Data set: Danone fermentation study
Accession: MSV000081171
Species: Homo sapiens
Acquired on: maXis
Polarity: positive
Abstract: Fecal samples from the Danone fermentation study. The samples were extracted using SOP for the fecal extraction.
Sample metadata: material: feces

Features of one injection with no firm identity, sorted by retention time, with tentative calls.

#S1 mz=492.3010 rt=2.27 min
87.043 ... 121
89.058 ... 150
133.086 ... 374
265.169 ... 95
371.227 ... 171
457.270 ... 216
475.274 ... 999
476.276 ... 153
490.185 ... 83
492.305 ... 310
Precursor loses NH3 to 475.274. Low-mass fragments fit 133.086 C6H13O3+, 87.043 C4H7O2+.

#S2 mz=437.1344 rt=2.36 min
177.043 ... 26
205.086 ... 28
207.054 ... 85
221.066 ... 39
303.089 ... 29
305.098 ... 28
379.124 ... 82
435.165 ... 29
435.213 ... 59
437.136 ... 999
No confident match or formula.

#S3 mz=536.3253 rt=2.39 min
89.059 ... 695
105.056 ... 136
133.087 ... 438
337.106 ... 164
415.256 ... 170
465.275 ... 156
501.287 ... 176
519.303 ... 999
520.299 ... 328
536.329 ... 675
Precursor loses H2O + NH3 to 501.287. Low-mass fragments fit 89.059 C4H9O2+.

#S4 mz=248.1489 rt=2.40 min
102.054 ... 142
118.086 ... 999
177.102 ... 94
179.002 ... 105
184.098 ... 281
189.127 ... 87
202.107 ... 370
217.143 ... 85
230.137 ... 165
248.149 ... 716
Likely formula C11H21NO5 ([M+H]+, ion C11H22NO5+). Confidence 0.82.
Chance of each structure for C11H21NO5 [M+H]+: 0.14 ethyl 3,4,4-trimethoxypiperidine-1-carboxylate, CCOC(=O)N1CCC(OC)(OC)C(OC)C1; 0.06 CCOC(=O)CCNC(=O)C(O)C(C)(C)CO; 0.80 something else
Assigned peaks: m/z 248.149 C11H22NO5+ (precursor); m/z 202.107 C9H16NO4+ (loss of C2H6O); m/z 118.086 C5H12NO2+; m/z 102.054 C4H8NO2+

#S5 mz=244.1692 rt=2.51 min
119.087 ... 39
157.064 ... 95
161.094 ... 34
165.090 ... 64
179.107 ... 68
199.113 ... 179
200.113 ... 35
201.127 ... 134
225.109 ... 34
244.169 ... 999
The ion is C16H22NO+.

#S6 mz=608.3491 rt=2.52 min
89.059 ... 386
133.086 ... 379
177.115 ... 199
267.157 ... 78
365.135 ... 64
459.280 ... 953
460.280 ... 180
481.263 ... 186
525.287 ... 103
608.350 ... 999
Low-mass fragments fit 133.086 C6H13O3+, 89.059 C4H9O2+.

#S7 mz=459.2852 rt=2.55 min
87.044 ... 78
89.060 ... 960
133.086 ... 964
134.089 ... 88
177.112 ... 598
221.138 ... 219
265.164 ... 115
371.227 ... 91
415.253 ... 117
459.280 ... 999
Low-mass fragments fit 133.086 C6H13O3+, 89.060 C4H9O2+, 87.044 C4H7O2+.

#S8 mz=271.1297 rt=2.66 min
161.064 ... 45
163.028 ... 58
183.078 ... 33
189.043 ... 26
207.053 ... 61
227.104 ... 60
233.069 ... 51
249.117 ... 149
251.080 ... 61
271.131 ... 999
Reads as calcium adduct ion (CaC9H24N2O3Na+). Confidence 0.55.

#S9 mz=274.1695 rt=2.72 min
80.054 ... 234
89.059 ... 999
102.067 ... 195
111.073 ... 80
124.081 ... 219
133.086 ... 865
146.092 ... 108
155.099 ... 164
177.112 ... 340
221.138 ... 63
No annotation.

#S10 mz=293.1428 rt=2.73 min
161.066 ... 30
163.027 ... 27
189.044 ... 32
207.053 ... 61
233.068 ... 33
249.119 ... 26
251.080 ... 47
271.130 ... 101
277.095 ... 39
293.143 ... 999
Reads as calcium adduct ion (CaC15H25O3+). Confidence 0.55.

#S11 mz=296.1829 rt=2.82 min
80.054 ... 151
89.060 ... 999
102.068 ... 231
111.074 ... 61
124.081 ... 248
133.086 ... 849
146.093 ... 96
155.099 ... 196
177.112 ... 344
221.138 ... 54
Low-mass fragments fit 133.086 C6H13O3+, 89.060 C4H9O2+.

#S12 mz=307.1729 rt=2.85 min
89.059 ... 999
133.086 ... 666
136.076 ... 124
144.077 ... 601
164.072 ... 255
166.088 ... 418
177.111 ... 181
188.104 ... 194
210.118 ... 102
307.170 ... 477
Low-mass fragments fit 136.076 C8H10NO+, 89.059 C4H9O2+.

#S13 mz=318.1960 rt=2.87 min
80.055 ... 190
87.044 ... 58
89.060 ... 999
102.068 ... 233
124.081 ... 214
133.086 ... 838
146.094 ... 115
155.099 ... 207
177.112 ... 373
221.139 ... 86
Low-mass fragments fit 89.060 C4H9O2+, 87.044 C4H7O2+.

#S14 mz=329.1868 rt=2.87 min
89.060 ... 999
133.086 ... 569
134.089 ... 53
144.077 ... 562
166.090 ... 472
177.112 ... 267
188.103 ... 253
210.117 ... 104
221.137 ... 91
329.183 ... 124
Low-mass fragments fit 133.086 C6H13O3+, 89.060 C4H9O2+.

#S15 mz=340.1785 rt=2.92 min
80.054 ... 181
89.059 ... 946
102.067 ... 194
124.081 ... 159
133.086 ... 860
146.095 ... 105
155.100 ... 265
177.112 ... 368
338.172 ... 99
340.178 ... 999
Formula candidates: C14H30NO6S+ (53% of fragment height). Low-mass fragments fit 133.086 C6H13O3+, 89.059 C4H9O2+.

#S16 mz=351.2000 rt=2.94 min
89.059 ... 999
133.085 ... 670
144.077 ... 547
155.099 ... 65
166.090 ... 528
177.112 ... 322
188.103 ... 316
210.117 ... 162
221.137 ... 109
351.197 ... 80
Low-mass fragments fit 144.077 C5H10N3O2+, 89.059 C4H9O2+.

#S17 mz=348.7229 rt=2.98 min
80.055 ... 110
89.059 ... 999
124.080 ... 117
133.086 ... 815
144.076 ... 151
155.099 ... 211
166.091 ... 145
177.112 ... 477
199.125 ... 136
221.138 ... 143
Low-mass fragments fit 144.076 C5H10N3O2+, 133.086 C6H13O3+, 89.059 C4H9O2+.

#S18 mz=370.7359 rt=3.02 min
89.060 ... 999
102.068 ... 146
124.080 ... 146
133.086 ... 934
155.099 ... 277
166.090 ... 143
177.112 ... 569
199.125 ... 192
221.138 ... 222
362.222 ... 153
Low-mass fragments fit 133.086 C6H13O3+, 89.060 C4H9O2+.

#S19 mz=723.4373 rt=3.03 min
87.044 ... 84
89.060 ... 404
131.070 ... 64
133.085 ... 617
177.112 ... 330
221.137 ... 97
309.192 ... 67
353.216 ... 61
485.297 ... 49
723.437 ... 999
Tentatively HO-PEG16-OH, OCCOCCOCCOCCOCCOCCOCCOCCOCCOCCOCCOCCOCCOCCOCCOCCO (C32H66O17, [M+H]+). Confidence 0.70.
Chance of each structure for C32H66O17 [M+H]+: 0.70 HO-PEG16-OH, OCCOCCOCCOCCOCCOCCOCCOCCOCCOCCOCCOCCOCCOCCOCCOCCO; 0.30 something else
Assigned peaks: m/z 723.437 C32H67O17+ (precursor); m/z 485.297 C22H45O11+; m/z 353.216 C16H33O8+; m/z 177.112 C8H17O4+; m/z 133.085 C6H13O3+; m/z 131.070 C6H11O3+; m/z 89.060 C4H9O2+; m/z 87.044 C4H7O2+

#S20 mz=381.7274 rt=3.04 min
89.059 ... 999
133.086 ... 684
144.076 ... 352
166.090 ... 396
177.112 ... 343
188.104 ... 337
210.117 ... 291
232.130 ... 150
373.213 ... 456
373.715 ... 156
Low-mass fragments fit 144.076 C5H10N3O2+, 133.086 C6H13O3+, 89.059 C4H9O2+.

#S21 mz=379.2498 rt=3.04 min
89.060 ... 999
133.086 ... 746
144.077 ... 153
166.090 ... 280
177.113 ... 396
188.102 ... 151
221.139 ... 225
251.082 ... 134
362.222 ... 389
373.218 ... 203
Precursor loses NH3 to 362.222. Low-mass fragments fit 133.086 C6H13O3+, 89.060 C4H9O2+.

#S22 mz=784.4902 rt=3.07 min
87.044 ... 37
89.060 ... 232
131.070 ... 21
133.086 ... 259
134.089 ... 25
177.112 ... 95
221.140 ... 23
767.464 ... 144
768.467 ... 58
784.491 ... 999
[M+NH4]+ of C34H70O18, probably HO-PEG17-OH, OCCOCCOCCOCCOCCOCCOCCOCCOCCOCCOCCOCCOCCOCCOCCOCCOCCO. Confidence 0.81.
Chance of each structure for C34H70O18 [M+NH4]+: 0.81 HO-PEG17-OH, OCCOCCOCCOCCOCCOCCOCCOCCOCCOCCOCCOCCOCCOCCOCCOCCOCCO; 0.19 something else
Assigned peaks: m/z 784.491 C34H74NO18+ (precursor); m/z 767.464 C34H71O18+ (loss of NH3); m/z 177.112 C8H17O4+ from *CCOCCOCCOCCO; m/z 133.086 C6H13O3+ from *CCOCCOCCO; m/z 131.070 C6H11O3+; m/z 89.060 C4H9O2+ from *CCOCCO; m/z 87.044 C4H7O2+

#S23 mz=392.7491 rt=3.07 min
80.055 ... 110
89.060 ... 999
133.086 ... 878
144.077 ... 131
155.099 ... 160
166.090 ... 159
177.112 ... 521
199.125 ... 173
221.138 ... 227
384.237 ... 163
Low-mass fragments fit 133.086 C6H13O3+, 89.060 C4H9O2+.

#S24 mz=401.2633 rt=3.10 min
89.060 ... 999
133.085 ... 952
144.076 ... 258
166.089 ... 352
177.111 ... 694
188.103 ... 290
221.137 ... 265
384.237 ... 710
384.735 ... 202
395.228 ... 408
Formula candidates: C20H37N2O6+ (46% of fragment height). Under C20H37N2O6+: peaks explained: 384.237 C20H34NO6+, 177.111 C8H17O4+, 133.085 C6H13O3+, 89.060 C4H9O2+. Precursor loses NH3 to 384.237.

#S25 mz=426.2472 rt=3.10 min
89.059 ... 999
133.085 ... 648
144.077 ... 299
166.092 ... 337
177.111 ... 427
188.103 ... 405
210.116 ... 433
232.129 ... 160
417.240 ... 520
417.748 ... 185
Ion formula probably C22H36NO7+. A better scan would help confirm this. Confidence 0.81.
Assigned peaks: m/z 133.085 C6H13O3+; m/z 89.059 C4H9O2+

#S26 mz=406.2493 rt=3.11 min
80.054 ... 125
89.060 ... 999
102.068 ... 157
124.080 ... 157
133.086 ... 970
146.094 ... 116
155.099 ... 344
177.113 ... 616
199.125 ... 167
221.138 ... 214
Low-mass fragments fit 133.086 C6H13O3+, 89.060 C4H9O2+.

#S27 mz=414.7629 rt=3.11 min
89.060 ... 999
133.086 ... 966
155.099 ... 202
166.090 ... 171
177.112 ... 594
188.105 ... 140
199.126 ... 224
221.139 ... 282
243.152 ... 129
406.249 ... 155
Low-mass fragments fit 133.086 C6H13O3+, 89.060 C4H9O2+.

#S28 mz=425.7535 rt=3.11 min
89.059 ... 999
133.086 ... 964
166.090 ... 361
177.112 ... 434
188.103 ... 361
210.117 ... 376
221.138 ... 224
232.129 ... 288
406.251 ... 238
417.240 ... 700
Low-mass fragments fit 133.086 C6H13O3+, 89.059 C4H9O2+.

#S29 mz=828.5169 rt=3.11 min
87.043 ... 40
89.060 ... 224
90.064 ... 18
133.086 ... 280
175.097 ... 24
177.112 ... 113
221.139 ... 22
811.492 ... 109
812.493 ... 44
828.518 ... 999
Tentatively OCCOCCOCCOCCOCCOCCOCCOCCOCCOCCOCCOCCOCCOCCOCCOCCOCCOCCO (C36H74O19, [M+NH4]+). Confidence 0.66.
Chance of each structure for C36H74O19 [M+NH4]+: 0.66 OCCOCCOCCOCCOCCOCCOCCOCCOCCOCCOCCOCCOCCOCCOCCOCCOCCOCCO; 0.34 something else
Assigned peaks: m/z 828.518 C36H78NO19+ (precursor); m/z 811.492 C36H75O19+ (loss of NH3); m/z 221.139 C10H21O5+; m/z 177.112 C8H17O4+; m/z 133.086 C6H13O3+; m/z 89.060 C4H9O2+; m/z 87.043 C4H7O2+

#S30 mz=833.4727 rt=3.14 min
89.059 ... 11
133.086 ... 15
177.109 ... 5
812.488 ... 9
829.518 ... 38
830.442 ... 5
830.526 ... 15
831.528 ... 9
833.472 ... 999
Ion formula probably C36H74NaO19+. Another ion of the same compound would help confirm this.

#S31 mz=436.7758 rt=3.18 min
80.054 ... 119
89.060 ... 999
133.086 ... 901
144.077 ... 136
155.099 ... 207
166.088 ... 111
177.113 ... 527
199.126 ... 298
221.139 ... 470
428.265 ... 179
Low-mass fragments fit 133.086 C6H13O3+, 89.060 C4H9O2+.

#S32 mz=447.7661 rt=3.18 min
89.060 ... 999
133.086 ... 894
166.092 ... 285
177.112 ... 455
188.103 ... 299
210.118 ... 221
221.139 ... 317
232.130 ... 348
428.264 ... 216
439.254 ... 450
Low-mass fragments fit 133.086 C6H13O3+, 89.060 C4H9O2+.

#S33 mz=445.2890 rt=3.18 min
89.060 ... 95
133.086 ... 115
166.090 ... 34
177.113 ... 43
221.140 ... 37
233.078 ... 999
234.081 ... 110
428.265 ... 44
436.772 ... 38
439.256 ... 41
Low-mass fragments fit 133.086 C6H13O3+, 89.060 C4H9O2+.

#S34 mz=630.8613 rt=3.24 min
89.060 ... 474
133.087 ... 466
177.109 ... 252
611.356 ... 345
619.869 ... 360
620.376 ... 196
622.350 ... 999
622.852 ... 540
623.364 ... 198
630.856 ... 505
Low-mass fragments fit 89.060 C4H9O2+.
